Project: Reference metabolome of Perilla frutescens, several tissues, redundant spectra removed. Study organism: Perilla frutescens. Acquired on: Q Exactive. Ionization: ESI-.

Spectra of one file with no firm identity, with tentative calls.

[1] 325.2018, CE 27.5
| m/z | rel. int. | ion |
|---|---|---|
| 59.0138 | 205 | C2H3O2- |
| 71.0137 | 132 | C3H3O2- |
| 111.0816 | 462 | C7H11O- |
| 123.0819 | 138 | C8H11O- |
| 125.0972 | 113 | C8H13O- |
| 153.0921 | 110 | C9H13O2- |
| 155.1078 | 127 | C9H15O2- |
| 167.1078 | 125 | C10H15O2- |
| 171.1027 | 792 | C9H15O3- |
| 183.0118 | 149 |  |
| 185.1183 | 500 | C10H17O3- |
| 197.1185 | 353 | C11H17O3- |
| 201.1131 | 711 | C10H17O4- |
| 209.1188 | 117 | C12H17O3- |
| 213.1131 | 171 | C11H17O4- |
| 289.1793 | 113 |  |
| 307.1901 | 120 |  |
| 325.2021 | 999 | precursor |
Tentatively the lipid FA 18:3;O3 (C18H30O5, [M-H]-).

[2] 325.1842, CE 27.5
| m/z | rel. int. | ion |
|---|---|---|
| 79.9576 | 13 |  |
| 119.0504 | 16 |  |
| 170.0042 | 16 |  |
| 183.0121 | 526 | C8H7O3S- |
| 184.0173 | 34 |  |
| 197.0276 | 29 | C9H9O3S- |
| 216.0101 | 11 |  |
| 325.1842 | 999 | precursor |
Tentatively 4-dodecan-6-ylbenzenesulfonic acid, CCCCCCC(CCCCC)c1ccc(S(=O)(=O)O)cc1 or a related isomer (C18H30O3S, [M-H]-).
Candidates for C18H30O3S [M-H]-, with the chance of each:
  4-dodecan-3-ylbenzenesulfonic acid, CCCCCCCCCC(CC)c1ccc(S(=O)(=O)O)cc1 (30%)
  4-dodecan-2-ylbenzenesulfonic acid, CCCCCCCCCCC(C)c1ccc(S(=O)(=O)O)cc1 (9%)
  4-dodecan-6-ylbenzenesulfonic acid, CCCCCCC(CCCCC)c1ccc(S(=O)(=O)O)cc1 (3%)
  4-(4,6,8-trimethylnonan-3-yl)benzenesulfonic acid, CCC(c1ccc(S(=O)(=O)O)cc1)C(C)CC(C)CC(C)C (3%)
  not listed (55%)

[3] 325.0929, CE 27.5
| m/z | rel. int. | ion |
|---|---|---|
| 59.0138 | 138 | C2H3O2- |
| 71.0139 | 79 | C3H3O2- |
| 89.0245 | 51 | C3H5O3- |
| 101.0245 | 33 |  |
| 113.0246 | 57 | C5H5O3- |
| 117.0346 | 203 | C8H5O- |
| 119.0503 | 803 | C8H7O- |
| 120.0537 | 32 |  |
| 145.0296 | 999 | C9H5O2- |
| 146.0326 | 41 |  |
| 159.0449 | 57 | C10H7O2- |
| 161.0607 | 56 | C10H9O2- |
| 163.0400 | 562 | C9H7O3- |
| 187.0400 | 346 | C11H7O3- |
| 188.0435 | 28 |  |
| 205.0503 | 60 | C11H9O4- |
| 265.0717 | 36 |  |
| 325.0938 | 38 | precursor |
Tentatively O=C(C=Cc1ccc(O)cc1)OC1C(O)OC(CO)C(O)C1O or a related isomer (C15H18O8, [M-H]-). Class: Cinnamic acids and derivatives.
Candidates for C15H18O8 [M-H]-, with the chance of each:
  O=C(C=Cc1ccc(O)cc1)OC1C(O)OC(CO)C(O)C1O (21%)
  O=C(C=Cc1ccc(O)cc1)OC1C(CO)OC(O)C(O)C1O (3%)
  not listed (76%)

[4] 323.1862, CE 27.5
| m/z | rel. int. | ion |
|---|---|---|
| 57.0344 | 95 | C3H5O- |
| 59.0137 | 247 | C2H3O2- |
| 71.0502 | 103 | C4H7O- |
| 83.0139 | 184 | C4H3O2- |
| 83.0503 | 99 | C5H7O- |
| 95.0503 | 288 | C6H7O- |
| 97.0658 | 154 | C6H9O- |
| 125.0971 | 292 | C8H13O- |
| 135.0814 | 166 | C9H11O- |
| 163.1125 | 88 | C11H15O- |
| 185.1183 | 263 | C10H17O3- |
| 203.1435 | 90 |  |
| 209.1183 | 999 | C12H17O3- |
| 237.1492 | 193 |  |
| 265.1446 | 222 | C15H21O4- loss of C3H6O |
| 287.1648 | 114 |  |
| 305.1755 | 190 |  |
| 323.1861 | 489 | precursor |
Tentatively the lipid FA 18:4;O3 (C18H28O5, [M-H]-).

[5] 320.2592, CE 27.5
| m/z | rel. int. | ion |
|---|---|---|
| 58.0296 | 44 | C2H4NO- |
| 59.0138 | 89 | C2H3O2- |
| 72.0454 | 104 | C3H6NO- |
| 78.9591 | 75 |  |
| 80.9652 | 91 |  |
| 82.0300 | 41 | C4H4NO- |
| 84.0090 | 57 | C3H2NO2- |
| 86.0248 | 699 | C3H4NO2- |
| 100.0404 | 325 | C4H6NO2- |
| 102.0562 | 170 | C4H8NO2- |
| 112.0403 | 54 | C5H6NO2- |
| 114.0561 | 46 | C5H8NO2- |
| 205.1965 | 51 | C15H25- |
| 233.2274 | 250 | C17H29- loss of C3H5NO2 |
| 277.2172 | 39 | C18H29O2- loss of C2H5N |
| 300.2338 | 57 |  |
| 318.2436 | 303 |  |
| 320.2594 | 999 | precursor |
Tentatively the lipid NAE 18:3 (C20H35NO2, [M-H]-).

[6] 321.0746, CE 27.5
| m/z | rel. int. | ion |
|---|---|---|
| 59.0138 | 999 | C2H3O2- |
| 71.0138 | 694 | C3H3O2- |
| 78.9858 | 331 |  |
| 85.0297 | 236 | C4H5O2- |
| 89.0242 | 341 | C3H5O3- |
| 93.0345 | 386 | C6H5O- |
| 97.0656 | 261 | C6H9O- |
| 101.0245 | 497 | C4H5O3- |
| 113.0243 | 420 | C5H5O3- |
| 123.0452 | 213 | C7H7O2- |
| 137.0242 | 476 | C7H5O3- |
| 140.0716 | 201 |  |
| 159.0661 | 407 | C7H11O4- |
| 160.0405 | 751 |  |
| 161.0450 | 188 |  |
| 164.0114 | 194 |  |
| 289.8835 | 311 |  |
| 303.1348 | 579 |  |
Ion formula probably C13H18ClO7-.

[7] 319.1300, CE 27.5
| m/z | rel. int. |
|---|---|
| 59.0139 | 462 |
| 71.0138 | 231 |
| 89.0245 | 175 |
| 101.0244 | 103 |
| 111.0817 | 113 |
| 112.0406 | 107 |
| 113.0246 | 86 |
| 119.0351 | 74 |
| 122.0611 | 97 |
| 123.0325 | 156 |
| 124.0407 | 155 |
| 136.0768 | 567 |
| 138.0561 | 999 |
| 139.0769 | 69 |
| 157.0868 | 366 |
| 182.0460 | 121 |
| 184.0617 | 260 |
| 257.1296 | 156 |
Candidate ion formulas, none certain: C16H19N2O5- (score 0.86, explains 90%). If C16H19N2O5-: peaks explained: 257.1296 C15H17N2O2-, 184.0617 C8H10NO4-, 182.0460 C8H8NO4-, 157.0868 C8H13O3-, 139.0769 C8H11O2-, 138.0561 C7H8NO2-, 136.0768 C8H10NO-, 124.0407 C6H6NO2-, 122.0611 C7H8NO-, 119.0351 C4H7O4-, 113.0246 C5H5O3-, 112.0406 C5H6NO2-, 111.0817 C7H11O-, 101.0244 C4H5O3-, 89.0245 C3H5O3-, 71.0138 C3H3O2-, 59.0139 C2H3O2-.

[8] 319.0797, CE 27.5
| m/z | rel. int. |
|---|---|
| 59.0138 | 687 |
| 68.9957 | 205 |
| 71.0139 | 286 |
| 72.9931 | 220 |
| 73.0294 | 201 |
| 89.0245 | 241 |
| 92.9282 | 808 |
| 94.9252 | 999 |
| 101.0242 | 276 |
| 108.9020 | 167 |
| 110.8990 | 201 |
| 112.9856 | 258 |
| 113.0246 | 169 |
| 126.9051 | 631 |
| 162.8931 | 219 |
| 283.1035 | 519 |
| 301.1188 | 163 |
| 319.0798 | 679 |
Precursor loses HCl to 283.1035. Low-mass fragments fit 113.0246 C5H5O3-, 101.0242 C4H5O3-, 89.0245 C3H5O3-, 73.0294 C3H5O2-, 72.9931 C2HO3-, 71.0139 C3H3O2-, 59.0138 C2H3O2-. Often a marker: 113.0246 (hexuronic acid or hexose fragment), 89.0245 (lactate); isomers are possible.

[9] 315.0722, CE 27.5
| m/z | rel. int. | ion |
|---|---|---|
| 65.0397 | 71 | C5H5- |
| 67.0188 | 25 |  |
| 71.0139 | 25 |  |
| 109.0296 | 999 | C6H5O2- |
| 110.0329 | 25 |  |
| 135.0089 | 51 |  |
| 153.0194 | 706 | C7H5O4- |
| 154.0224 | 22 |  |
| 315.0722 | 260 | precursor |
Tentatively 2,3-dihydroxybenzoic acid 3-O-glucoside, O=C(O)c1cccc(OC2OC(CO)C(O)C(O)C2O)c1O or a related isomer (C13H16O9, [M-H]-). Class: Organooxygen compounds.
Candidates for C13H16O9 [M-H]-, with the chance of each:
  2,3-dihydroxybenzoic acid 3-O-glucoside, O=C(O)c1cccc(OC2OC(CO)C(O)C(O)C2O)c1O (18%)
  Protocatechuic acid 3-glucoside, O=C(O)c1ccc(O)c(OC2OC(CO)C(O)C(O)C2O)c1 (9%)
  Protocatechuic acid 4-O-beta-glucoside, O=C(O)c1ccc(OC2OC(CO)C(O)C(O)C2O)c(O)c1 (6%)
  not listed (67%)

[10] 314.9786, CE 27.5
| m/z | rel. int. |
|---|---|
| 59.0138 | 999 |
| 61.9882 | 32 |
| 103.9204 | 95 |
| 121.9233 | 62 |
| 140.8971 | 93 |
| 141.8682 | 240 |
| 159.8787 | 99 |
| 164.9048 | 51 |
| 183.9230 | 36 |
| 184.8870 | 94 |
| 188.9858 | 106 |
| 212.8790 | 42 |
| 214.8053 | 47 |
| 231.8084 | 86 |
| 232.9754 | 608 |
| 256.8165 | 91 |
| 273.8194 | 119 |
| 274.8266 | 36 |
Likely inorganic or metal-containing ion.

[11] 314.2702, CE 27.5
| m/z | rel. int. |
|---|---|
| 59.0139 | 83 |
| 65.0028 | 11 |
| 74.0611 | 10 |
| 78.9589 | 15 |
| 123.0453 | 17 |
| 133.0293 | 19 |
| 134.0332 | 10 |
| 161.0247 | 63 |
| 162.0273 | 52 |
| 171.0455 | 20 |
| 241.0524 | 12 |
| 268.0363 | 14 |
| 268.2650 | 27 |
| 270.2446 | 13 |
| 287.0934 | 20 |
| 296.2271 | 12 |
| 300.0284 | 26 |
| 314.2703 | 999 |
Ion formula probably C18H36NO3-.

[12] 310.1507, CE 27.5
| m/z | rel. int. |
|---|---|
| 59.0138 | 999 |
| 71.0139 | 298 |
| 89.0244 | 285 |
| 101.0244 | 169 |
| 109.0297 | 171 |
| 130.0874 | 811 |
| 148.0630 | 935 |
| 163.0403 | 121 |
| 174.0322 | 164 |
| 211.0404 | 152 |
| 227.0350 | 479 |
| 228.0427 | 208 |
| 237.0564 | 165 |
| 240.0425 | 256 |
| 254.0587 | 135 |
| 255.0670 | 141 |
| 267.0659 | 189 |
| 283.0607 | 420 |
Ion formula probably C12H24NO8-.

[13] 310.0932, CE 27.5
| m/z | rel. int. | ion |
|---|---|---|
| 109.0296 | 312 | C6H5O2- |
| 119.0503 | 221 | C8H7O- |
| 163.0401 | 375 | C9H7O3- |
| 174.0322 | 301 | C10H6O3-• |
| 209.0607 | 188 |  |
| 211.0400 | 289 | C13H7O3- loss of CH9NO4 |
| 227.0350 | 999 | C13H7O4- loss of CH9NO3 |
| 228.0428 | 400 | C13H8O4-• |
| 237.0556 | 312 |  |
| 239.0350 | 163 |  |
| 240.0427 | 490 | C14H8O4-• |
| 249.0556 | 199 |  |
| 254.0576 | 233 |  |
| 255.0663 | 271 |  |
| 265.0504 | 197 |  |
| 267.0660 | 280 |  |
| 283.0612 | 597 |  |
| 310.0938 | 167 | precursor |
Ion formula probably C14H16NO7-.
Candidates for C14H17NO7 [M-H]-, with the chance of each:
  Dhurrin, N#CC(OC1OC(CO)C(O)C(O)C1O)c1ccc(O)cc1 (25%)
  not listed (75%)

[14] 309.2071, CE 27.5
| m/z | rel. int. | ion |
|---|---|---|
| 79.0432 | 128 |  |
| 96.9604 | 161 |  |
| 98.0050 | 137 |  |
| 119.0868 | 225 | C9H11- |
| 121.1021 | 613 | C9H13- |
| 125.0973 | 350 | C8H13O- |
| 137.0970 | 203 | C9H13O- |
| 151.0765 | 284 | C9H11O2- |
| 152.0840 | 146 | C9H12O2-• |
| 171.1024 | 751 | C9H15O3- |
| 185.1184 | 412 | C10H17O3- |
| 209.1544 | 330 | C13H21O2- |
| 212.7494 | 132 |  |
| 213.8855 | 141 |  |
| 275.2036 | 175 |  |
| 291.1985 | 999 |  |
| 309.2080 | 562 | precursor |
Ion formula C18H29O4-; adduct and structure open. Class: Fatty Acyls.

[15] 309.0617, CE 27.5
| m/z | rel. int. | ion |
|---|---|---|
| 59.0137 | 218 | C2H3O2- |
| 68.9982 | 329 | C3HO2- |
| 71.0139 | 110 | C3H3O2- |
| 72.9931 | 123 | C2HO3- |
| 73.0294 | 152 | C3H5O2- |
| 101.0245 | 508 | C4H5O3- |
| 119.0502 | 787 | C8H7O- |
| 145.0143 | 549 | C5H5O5- |
| 163.0401 | 999 | C9H7O3- |
| 163.0610 | 342 |  |
| 177.0557 | 104 | C10H9O3- |
| 225.0550 | 116 |  |
| 235.0403 | 138 |  |
| 237.0551 | 143 |  |
| 253.0506 | 237 |  |
| 269.0454 | 619 |  |
| 281.0451 | 270 |  |
| 291.0296 | 260 |  |
Likely formula C14H14O8 ([M-H]-, ion C14H13O8-).
Candidates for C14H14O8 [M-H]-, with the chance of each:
  Mono-trans-p-coumaroylmesotartaric acid, O=C(O)CC(O)C(OC(=O)C=Cc1ccc(O)cc1)C(=O)O (14%)
  O=C(O)CC(O)(COC(=O)C=Cc1ccc(O)cc1)C(=O)O (13%)
  not listed (73%)

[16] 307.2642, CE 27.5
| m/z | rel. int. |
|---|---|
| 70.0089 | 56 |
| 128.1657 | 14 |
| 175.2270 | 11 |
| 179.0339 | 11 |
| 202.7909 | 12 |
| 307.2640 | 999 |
Ion formula C20H35O2-; adduct and structure open.

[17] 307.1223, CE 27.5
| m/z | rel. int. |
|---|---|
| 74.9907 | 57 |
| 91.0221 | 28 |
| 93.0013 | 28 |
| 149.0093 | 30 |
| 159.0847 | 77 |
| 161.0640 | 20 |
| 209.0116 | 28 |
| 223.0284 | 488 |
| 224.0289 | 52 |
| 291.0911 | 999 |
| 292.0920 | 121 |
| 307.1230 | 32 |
Candidate ion formulas, none certain: C13H23O6S- (score 0.71, explains 51%); C16H20ClN2O2- (score 0.09, explains 46%). If right, neutral C13H24O6S, [M-H]-. If C13H23O6S-: fragments: 291.0911 C12H19O6S-, 223.0284 C7H11O6S-, 159.0847 C8H15OS-, 74.9907 C2H3OS-.

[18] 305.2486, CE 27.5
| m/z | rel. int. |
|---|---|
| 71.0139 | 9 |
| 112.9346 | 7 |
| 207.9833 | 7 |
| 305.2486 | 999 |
Ion formula probably C20H33O2-.

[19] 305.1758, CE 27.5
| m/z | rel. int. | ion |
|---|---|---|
| 57.0345 | 35 |  |
| 65.0397 | 35 |  |
| 71.0502 | 90 | C4H7O- |
| 79.0554 | 123 | C6H7- |
| 97.0659 | 140 | C6H9O- |
| 106.0426 | 101 | C7H6O-• |
| 107.0505 | 28 |  |
| 120.0581 | 51 |  |
| 121.0662 | 50 | C8H9O- |
| 123.0816 | 71 | C8H11O- |
| 125.0973 | 180 | C8H13O- |
| 135.0817 | 999 | C9H11O- |
| 136.0851 | 37 |  |
| 205.1596 | 59 | C14H21O- |
| 249.1495 | 496 | C15H21O3- loss of C3H4O |
| 250.1528 | 44 |  |
| 287.1656 | 68 | C18H23O3- loss of H2O |
| 305.1761 | 762 | precursor |
Tentatively the lipid FA 18:5;O2 (C18H26O4, [M-H]-).

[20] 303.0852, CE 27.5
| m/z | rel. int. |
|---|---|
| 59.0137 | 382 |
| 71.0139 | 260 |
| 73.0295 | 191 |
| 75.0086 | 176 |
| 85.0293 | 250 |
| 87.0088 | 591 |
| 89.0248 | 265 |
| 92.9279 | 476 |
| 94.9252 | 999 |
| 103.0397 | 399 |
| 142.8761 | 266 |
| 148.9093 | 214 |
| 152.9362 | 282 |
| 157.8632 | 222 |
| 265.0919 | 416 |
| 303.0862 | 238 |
Low-mass fragments fit 89.0248 C3H5O3-, 87.0088 C3H3O3-, 85.0293 C4H5O2-, 75.0086 C2H3O3-, 73.0295 C3H5O2-, 71.0139 C3H3O2-, 59.0137 C2H3O2-. Often a marker: 89.0248 (lactate); isomers are possible.

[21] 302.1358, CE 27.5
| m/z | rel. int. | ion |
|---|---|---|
| 69.9315 | 73 |  |
| 71.0139 | 423 | C3H3O2- |
| 85.0296 | 55 | C4H5O2- |
| 87.0088 | 189 | C3H3O3- |
| 99.0565 | 272 | C4H7N2O- |
| 100.0405 | 176 | C4H6NO2- |
| 117.0673 | 180 | C4H9N2O2- |
| 118.0512 | 53 | C4H8NO3- |
| 129.0670 | 62 | C5H9N2O2- |
| 182.0935 | 262 | C8H12N3O2- |
| 186.1247 | 189 | C8H16N3O2- |
| 200.1044 | 149 | C8H14N3O3- |
| 201.0887 | 101 | C8H13N2O4- |
| 212.1039 | 159 | C9H14N3O3- loss of C3H6O3 |
| 240.1353 | 120 | C11H18N3O3- loss of CH2O3 |
| 258.1451 | 61 |  |
| 284.1252 | 999 | C12H18N3O5- loss of H2O |
| 302.1362 | 180 | precursor |
Tentatively Nicotianamine, NC(CCNC(CCN1CCC1C(=O)O)C(=O)O)C(=O)O (C12H21N3O6, [M-H]-).
Candidates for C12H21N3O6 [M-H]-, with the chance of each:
  Nicotianamine, NC(CCNC(CCN1CCC1C(=O)O)C(=O)O)C(=O)O (52%)
  not listed (48%)

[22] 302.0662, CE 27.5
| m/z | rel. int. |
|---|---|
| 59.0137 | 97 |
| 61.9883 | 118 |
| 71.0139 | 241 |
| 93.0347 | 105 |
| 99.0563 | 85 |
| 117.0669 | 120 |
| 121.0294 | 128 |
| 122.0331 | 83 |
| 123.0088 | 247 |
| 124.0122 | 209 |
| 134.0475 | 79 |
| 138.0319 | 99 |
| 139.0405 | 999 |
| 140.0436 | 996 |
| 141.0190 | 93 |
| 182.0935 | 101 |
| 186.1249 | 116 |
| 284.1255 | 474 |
Low-mass fragments fit 139.0405 C7H7O3-, 134.0475 C5H4N5-, 121.0294 C7H5O2-, 117.0669 C4H9N2O2-, 99.0563 C4H7N2O-, 93.0347 C6H5O-, 71.0139 C3H3O2-, 59.0137 C2H3O2-.

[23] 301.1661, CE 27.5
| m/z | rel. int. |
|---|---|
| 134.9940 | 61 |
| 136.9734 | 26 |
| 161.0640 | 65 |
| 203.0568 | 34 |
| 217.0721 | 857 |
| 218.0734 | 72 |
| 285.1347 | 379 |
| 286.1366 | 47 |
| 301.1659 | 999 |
Candidate ion formulas, none certain: C15H25O6- (score 0.81, explains 63%). If right, neutral C15H26O6, [M-H]-. If C15H25O6-: main product ions: 285.1347 C14H21O6-, 217.0721 C9H13O6-, 134.9940 C3H3O6-.

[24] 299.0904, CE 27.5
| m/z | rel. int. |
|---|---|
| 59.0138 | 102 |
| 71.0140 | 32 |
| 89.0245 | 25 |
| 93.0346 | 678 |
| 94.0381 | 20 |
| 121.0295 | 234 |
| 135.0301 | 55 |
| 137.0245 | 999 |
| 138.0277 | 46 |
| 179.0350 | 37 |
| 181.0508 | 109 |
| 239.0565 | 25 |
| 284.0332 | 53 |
Candidate ion formulas, none certain: C10H20O8P- (score 0.82, explains 79%). If C10H20O8P-: fragments: 181.0508 C9H9O4-, 137.0245 C7H5O3-, 135.0301 C4H7O5-, 121.0295 C7H5O2-, 93.0346 C6H5O-, 59.0138 C2H3O2-.

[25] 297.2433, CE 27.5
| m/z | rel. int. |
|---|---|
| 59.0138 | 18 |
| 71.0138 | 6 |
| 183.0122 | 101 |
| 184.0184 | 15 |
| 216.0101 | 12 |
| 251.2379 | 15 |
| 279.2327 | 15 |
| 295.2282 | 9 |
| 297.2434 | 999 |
Ion formula C18H33O3-; adduct and structure open.
